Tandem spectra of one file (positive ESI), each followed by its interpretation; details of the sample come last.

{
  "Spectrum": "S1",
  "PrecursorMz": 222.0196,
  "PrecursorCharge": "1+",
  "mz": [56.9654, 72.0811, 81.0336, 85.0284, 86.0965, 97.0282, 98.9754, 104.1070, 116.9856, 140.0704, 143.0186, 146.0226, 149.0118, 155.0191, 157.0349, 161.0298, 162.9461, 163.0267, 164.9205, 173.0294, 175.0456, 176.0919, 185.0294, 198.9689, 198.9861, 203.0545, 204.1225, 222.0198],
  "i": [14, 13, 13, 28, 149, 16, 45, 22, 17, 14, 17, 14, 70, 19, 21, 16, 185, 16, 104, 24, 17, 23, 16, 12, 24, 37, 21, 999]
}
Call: Ion formula probably C5H13KNO4S+. The call may need more than this one scan. Estimated probability 0.67. Observed at 0.3 min.
Peaks:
  222.0198 C5H13KNO4S+ (precursor)
  162.9461 C2H4KO4S+
  98.9754 H3O4S+
  97.0282 C5H5O2+
  86.0965 C5H12N+
  85.0284 C4H5O2+
  81.0336 C5H5O+
  72.0811 C4H10N+
Structure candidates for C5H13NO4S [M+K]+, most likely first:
  0.46 choline sulfate, C[N+](C)(C)CCOS(=O)(=O)[O-]
  0.54 something else

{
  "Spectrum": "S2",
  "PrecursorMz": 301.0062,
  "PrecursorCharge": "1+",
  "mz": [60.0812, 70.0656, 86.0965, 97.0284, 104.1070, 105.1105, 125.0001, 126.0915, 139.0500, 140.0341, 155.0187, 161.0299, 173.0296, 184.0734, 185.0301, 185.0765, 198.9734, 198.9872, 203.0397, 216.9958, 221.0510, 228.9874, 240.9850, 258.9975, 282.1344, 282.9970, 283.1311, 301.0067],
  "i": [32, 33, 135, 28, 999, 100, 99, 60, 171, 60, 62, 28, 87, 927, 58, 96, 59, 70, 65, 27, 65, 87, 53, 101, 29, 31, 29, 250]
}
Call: By mass alone: 86.0965 C5H12N+. Observed at 0.3 min.

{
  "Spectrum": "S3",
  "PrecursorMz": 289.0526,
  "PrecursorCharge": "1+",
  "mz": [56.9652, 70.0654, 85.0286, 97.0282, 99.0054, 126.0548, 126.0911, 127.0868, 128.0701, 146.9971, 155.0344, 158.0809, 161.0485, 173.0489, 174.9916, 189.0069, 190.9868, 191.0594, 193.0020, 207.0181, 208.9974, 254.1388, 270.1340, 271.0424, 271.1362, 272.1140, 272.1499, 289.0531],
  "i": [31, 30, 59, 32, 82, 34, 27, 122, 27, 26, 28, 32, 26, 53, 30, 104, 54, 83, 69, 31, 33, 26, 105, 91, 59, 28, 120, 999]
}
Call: Mass differences fit H2O to 271.0424. By mass alone: 126.0548 C6H8NO2+, 97.0282 C5H5O2+, 85.0286 C4H5O2+, 70.0654 C4H8N+. Observed at 0.3 min.

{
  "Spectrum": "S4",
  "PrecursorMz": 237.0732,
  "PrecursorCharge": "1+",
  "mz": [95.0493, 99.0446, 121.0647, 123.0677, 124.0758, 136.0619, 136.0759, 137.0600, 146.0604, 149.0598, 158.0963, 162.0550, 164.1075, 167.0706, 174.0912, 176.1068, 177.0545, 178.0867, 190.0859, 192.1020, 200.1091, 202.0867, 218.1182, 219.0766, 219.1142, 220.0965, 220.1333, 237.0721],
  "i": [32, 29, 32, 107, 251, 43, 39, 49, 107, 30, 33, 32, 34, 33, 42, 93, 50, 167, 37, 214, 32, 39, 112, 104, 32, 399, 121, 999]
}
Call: Ion formula probably C10H14NaO5+. This ion alone may not settle the call. Observed at 0.4 min.

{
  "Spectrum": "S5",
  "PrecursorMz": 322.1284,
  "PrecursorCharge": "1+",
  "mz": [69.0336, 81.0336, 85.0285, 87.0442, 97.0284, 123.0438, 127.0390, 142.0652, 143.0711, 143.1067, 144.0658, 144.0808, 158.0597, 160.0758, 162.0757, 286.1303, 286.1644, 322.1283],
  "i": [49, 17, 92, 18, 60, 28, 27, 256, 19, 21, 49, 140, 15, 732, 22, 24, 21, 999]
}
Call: C16H20NO6+; most likely C16H19NO6 as [M+H]+. No structure assigned. Estimated probability 0.86. Observed at 0.4 min.
Peaks:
  322.1283 C16H20NO6+ (precursor)
  160.0758 C10H10NO+
  144.0808 C10H10N+
  144.0658 C6H10NO3+
  142.0652 C10H8N+
  97.0284 C5H5O2+
  85.0285 C4H5O2+
  69.0336 C4H5O+

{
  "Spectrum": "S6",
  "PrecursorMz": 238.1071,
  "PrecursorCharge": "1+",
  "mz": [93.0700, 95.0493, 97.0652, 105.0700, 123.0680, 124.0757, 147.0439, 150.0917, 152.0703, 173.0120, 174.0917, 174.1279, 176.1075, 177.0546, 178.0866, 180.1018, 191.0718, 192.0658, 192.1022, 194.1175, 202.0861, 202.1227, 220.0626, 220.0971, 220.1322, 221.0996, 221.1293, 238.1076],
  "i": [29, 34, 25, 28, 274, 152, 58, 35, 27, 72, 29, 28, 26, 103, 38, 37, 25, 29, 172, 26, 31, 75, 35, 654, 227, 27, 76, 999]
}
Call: C12H16NO4+; most likely C12H15NO4 as [M+H]+. No structure assigned. Estimated probability 0.84. Observed at 0.5 min.
Peaks:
  238.1076 C12H16NO4+ (precursor)
  220.0971 C12H14NO3+
  202.0861 C12H12NO2+
  192.1022 C11H14NO2+
  192.0658 C10H10NO3+
  180.1018 C10H14NO2+
  178.0866 C10H12NO2+
  177.0546 C10H9O3+
  174.0917 C11H12NO+
  152.0703 C8H10NO2+
  150.0917 C9H12NO+
  147.0439 C9H7O2+
  124.0757 C7H10NO+
  105.0700 C8H9+
  95.0493 C6H7O+
  93.0700 C7H9+

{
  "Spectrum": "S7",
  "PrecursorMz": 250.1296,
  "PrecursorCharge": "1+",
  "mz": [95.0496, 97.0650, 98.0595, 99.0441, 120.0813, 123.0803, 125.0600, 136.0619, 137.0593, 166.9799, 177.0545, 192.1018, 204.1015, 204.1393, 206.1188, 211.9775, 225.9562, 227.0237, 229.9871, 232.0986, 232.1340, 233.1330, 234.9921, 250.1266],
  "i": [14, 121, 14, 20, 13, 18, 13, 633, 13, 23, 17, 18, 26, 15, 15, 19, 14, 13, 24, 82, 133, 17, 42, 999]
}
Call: Formula candidates: C11H16N5O2+ (49% of fragment height). By mass alone: 136.0619 C5H6N5+, 97.0650 C6H9O+. Observed at 0.5 min.

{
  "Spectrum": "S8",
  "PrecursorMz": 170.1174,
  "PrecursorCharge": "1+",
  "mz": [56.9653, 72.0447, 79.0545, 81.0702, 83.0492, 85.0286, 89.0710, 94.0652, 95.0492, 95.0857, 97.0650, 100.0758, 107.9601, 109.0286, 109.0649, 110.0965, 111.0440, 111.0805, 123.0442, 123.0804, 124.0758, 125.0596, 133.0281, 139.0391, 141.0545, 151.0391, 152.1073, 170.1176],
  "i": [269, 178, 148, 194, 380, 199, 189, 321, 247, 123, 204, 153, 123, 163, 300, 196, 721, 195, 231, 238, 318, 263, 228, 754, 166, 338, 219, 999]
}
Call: Ion formula C9H16NO2+; adduct and structure open. Estimated probability 0.97. Observed at 0.5 min.
Peaks:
  170.1176 C9H16NO2+ (precursor)
  152.1073 C9H14NO+
  125.0596 C7H9O2+
  124.0758 C7H10NO+
  111.0805 C7H11O+
  111.0440 C6H7O2+
  110.0965 C7H12N+
  109.0649 C7H9O+
  100.0758 C5H10NO+
  97.0650 C6H9O+
  95.0857 C7H11+
  95.0492 C6H7O+
  94.0652 C6H8N+
  85.0286 C4H5O2+
  83.0492 C5H7O+
  81.0702 C6H9+
  79.0545 C6H7+
  72.0447 C3H6NO+

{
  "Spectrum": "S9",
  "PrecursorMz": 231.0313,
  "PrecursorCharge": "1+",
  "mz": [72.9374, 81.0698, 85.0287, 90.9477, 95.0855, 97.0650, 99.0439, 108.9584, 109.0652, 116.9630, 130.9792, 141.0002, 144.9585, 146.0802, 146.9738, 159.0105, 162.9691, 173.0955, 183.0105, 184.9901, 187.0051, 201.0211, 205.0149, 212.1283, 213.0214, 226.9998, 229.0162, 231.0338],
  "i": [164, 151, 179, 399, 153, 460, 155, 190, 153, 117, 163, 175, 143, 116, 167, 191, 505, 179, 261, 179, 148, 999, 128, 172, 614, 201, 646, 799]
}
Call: Formula candidates: C9H11O5S+ (74% of fragment height). The first would be C9H10O5S as [M+H]+. Under C9H11O5S+: fragments: 213.0214 C9H9O4S+, 201.0211 C8H9O4S+, 187.0051 C7H7O4S+, 184.9901 C7H5O4S+, 183.0105 C8H7O3S+, 162.9691 C4H3O5S+, 159.0105 C6H7O3S+, 146.9738 C4H3O4S+, 144.9585 C4HO4S+, 141.0002 C6H5O2S+, 130.9792 C4H3O3S+, 109.0652 C7H9O+, 108.9584 CHO4S+, 99.0439 C5H7O2+, 97.0650 C6H9O+, 95.0855 C7H11+, 85.0287 C4H5O2+, 81.0698 C6H9+. Mass differences fit H2O to 213.0214, CH2O to 201.0211, C2H6O to 184.9901, C5H8 to 162.9691. Observed at 0.6 min.

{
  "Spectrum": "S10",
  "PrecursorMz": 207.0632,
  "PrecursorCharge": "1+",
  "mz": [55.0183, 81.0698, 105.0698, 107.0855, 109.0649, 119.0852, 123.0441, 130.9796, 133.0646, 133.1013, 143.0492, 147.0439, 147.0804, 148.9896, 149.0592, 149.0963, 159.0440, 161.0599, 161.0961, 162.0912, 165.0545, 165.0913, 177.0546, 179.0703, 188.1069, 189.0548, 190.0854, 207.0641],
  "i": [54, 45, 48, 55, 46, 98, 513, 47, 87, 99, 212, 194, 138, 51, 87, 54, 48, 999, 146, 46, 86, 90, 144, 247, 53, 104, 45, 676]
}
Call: By mass alone: 123.0441 C7H7O2+, 119.0852 C9H11+, 107.0855 C8H11+, 55.0183 C3H3O+. Observed at 0.7 min.

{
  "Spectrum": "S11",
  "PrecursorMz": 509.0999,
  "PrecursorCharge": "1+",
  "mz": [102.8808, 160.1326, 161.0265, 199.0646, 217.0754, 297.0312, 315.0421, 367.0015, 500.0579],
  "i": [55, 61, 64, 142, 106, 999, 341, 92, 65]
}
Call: Formula candidates: C25H26BrN4OS+ (86% of fragment height). Observed at 0.8 min.

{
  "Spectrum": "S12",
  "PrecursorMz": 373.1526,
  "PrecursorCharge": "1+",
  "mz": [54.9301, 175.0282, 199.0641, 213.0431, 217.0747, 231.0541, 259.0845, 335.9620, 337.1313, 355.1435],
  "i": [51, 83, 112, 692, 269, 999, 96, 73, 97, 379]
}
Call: Ion formula probably C18H21N4O5+. Observed at 0.8 min.

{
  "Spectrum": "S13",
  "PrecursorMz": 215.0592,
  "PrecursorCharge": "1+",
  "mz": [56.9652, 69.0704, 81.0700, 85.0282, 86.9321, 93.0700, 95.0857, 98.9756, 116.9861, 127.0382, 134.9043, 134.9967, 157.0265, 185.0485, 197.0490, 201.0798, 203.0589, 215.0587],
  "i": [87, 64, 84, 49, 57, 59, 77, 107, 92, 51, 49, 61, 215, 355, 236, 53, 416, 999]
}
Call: Mass differences fit H2O to 197.0490, CH2O to 185.0485. By mass alone: 95.0857 C7H11+, 93.0700 C7H9+, 85.0282 C4H5O2+, 81.0700 C6H9+, 69.0704 C5H9+. Observed at 1.0 min.

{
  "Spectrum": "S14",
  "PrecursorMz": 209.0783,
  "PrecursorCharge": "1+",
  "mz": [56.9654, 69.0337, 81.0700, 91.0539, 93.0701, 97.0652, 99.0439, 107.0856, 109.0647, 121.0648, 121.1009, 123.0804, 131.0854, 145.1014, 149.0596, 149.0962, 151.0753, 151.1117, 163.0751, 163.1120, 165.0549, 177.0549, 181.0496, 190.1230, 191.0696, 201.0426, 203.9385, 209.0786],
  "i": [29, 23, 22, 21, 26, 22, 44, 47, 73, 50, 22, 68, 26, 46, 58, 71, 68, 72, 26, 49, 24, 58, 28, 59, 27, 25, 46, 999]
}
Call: Ion formula probably C9H14NaO4+. Observed at 1.2 min.

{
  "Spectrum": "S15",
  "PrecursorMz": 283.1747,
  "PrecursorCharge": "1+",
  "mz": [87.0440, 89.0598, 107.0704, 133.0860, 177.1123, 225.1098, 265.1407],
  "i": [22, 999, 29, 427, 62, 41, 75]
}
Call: Likely Hexaethylene glycol, OCCOCCOCCOCCOCCOCCO (C12H26O7, [M+H]+). Likely class: Organooxygen compounds. Estimated probability 0.82. Observed at 1.7 min.
Peaks:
  177.1123 C8H17O4+
  133.0860 C6H13O3+
  89.0598 C4H9O2+
Structure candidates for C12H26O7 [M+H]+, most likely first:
  0.82 Hexaethylene glycol, OCCOCCOCCOCCOCCOCCO
  0.18 something else

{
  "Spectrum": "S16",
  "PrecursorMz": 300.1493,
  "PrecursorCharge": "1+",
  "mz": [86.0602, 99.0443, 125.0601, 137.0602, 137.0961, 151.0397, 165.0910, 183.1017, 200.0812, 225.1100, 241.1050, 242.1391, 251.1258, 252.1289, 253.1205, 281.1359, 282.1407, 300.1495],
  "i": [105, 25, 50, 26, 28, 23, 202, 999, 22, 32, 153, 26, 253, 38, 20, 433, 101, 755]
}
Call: C13H24NaO6+; most likely C13H24O6 as [M+Na]+. No structure assigned. What was isolated is the M+1 isotope of that ion. Estimated probability 0.87. Observed at 1.9 min.

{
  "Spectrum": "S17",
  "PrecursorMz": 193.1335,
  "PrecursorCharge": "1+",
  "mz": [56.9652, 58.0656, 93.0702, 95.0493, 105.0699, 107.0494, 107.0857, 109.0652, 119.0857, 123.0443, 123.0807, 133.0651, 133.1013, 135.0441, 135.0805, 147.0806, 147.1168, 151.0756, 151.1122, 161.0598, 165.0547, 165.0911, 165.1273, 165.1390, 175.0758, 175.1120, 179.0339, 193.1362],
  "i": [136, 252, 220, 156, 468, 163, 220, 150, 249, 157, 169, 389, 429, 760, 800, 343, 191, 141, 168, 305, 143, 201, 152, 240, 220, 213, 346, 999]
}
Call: Mass differences fit CO to 165.1390. By mass alone: 165.1390 C10H17N2+, 165.1273 C11H17O+, 151.1122 C10H15O+, 147.1168 C11H15+, 135.0805 C9H11O+, 133.1013 C10H13+, 119.0857 C9H11+, 109.0652 C7H9O+, 107.0857 C8H11+, 107.0494 C7H7O+, 105.0699 C8H9+, 95.0493 C6H7O+, 93.0702 C7H9+, 58.0656 C3H8N+. Observed at 2.0 min.

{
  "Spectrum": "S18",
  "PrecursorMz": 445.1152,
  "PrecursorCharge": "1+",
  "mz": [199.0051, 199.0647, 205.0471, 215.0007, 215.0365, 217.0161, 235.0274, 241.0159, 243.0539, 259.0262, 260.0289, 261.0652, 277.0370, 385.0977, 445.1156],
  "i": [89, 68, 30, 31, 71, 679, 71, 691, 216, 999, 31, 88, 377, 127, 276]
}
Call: Formula candidates: C18H22N4NaO6S+ (98% of fragment height). Observed at 2.1 min.

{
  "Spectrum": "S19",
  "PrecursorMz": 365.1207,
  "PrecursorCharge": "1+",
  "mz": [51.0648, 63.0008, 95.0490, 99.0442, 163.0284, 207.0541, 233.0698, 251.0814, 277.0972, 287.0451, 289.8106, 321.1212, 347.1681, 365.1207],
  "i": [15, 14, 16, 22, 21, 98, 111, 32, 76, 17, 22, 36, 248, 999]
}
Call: By mass alone: 99.0442 C5H7O2+, 95.0490 C6H7O+. Observed at 2.2 min.

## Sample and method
Instrument: Q Exactive
Method: C18 RP-UHPLC Q Exactive positive
Run type: blank
Data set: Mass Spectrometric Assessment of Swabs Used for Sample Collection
Keywords: Swab, metabolomics, GNPS, feces
